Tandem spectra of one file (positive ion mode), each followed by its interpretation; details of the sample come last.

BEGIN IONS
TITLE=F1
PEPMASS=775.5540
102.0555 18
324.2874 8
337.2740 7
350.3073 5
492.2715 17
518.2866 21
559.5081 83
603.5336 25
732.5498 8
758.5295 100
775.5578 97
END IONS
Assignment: Losses from the precursor: NH3 to 758.5295. By mass alone: 102.0555 C4H8NO2+. Elutes at 6.0 min.

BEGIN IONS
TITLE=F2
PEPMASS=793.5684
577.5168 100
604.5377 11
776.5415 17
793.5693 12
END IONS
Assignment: Ion formula probably C41H82N2O10P+. This ion alone may not settle the call. Confidence 0.56. Elutes at 6.0 min.
Peaks:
  776.5415 C41H79NO10P+
  793.5693 C41H82N2O10P+ (precursor)

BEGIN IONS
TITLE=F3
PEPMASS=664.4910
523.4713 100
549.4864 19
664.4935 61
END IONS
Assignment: Likely formula C35H70NO8P ([M+H]+, ion C35H71NO8P+). Class: Glycerophospholipids. Confidence 0.88. Elutes at 6.1 min.
Peaks:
  523.4713 C33H63O4+
  664.4935 C35H71NO8P+ (precursor)

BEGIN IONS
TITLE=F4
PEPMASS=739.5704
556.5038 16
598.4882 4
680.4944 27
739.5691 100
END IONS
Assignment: Likely formula C40H81N2O6P ([M+Na]+, ion C40H81N2NaO6P+). Confidence 0.88. Elutes at 6.1 min.
Peaks:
  556.5038 C35H67NNaO2+
  680.4944 C37H72NNaO6P+
  739.5691 C40H81N2NaO6P+ (precursor)

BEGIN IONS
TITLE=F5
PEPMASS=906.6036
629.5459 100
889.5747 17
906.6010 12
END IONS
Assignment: A weak lead: PI 38:3, C47H85O13P, [M+NH4]+. Confidence 0.50. Elutes at 6.1 min.
Peaks:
  629.5459 C41H73O4+
  889.5747 C47H86O13P+
  906.6010 C47H89NO13P+ (precursor)

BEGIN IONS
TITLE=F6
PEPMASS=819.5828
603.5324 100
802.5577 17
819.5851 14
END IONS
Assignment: Ion formula probably C43H84N2O10P+. Confidence 0.65. Elutes at 6.2 min.
Chance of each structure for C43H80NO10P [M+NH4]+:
  46% CCCCCCCCC=CCCCCCCCC(=O)OCC(COP(=O)(O)OCC(N)C(=O)OC)OC(=O)CCCCCCCC=CCCCCCCCC
  54% not listed
Peaks:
  802.5577 C43H81NO10P+
  819.5851 C43H84N2O10P+ (precursor)

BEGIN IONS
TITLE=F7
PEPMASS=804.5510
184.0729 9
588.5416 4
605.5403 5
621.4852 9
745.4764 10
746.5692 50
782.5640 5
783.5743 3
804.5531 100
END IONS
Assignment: Ion formula probably C46H79NO8P+. Elutes at 6.2 min.

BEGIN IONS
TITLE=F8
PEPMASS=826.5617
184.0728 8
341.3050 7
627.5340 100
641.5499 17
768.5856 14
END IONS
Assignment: Ion formula probably C45H81NO10P+. A better scan would help confirm this. Confidence 0.77. Elutes at 6.3 min.
Peaks:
  184.0728 C5H15NO4P+
  341.3050 C21H41O3+
  627.5340 C41H71O4+
  641.5499 C42H73O4+

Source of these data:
Species: Homo sapiens
Genotype: scrambled shRNA control
Material: cultured cells
Strain: GSC 8-11
Data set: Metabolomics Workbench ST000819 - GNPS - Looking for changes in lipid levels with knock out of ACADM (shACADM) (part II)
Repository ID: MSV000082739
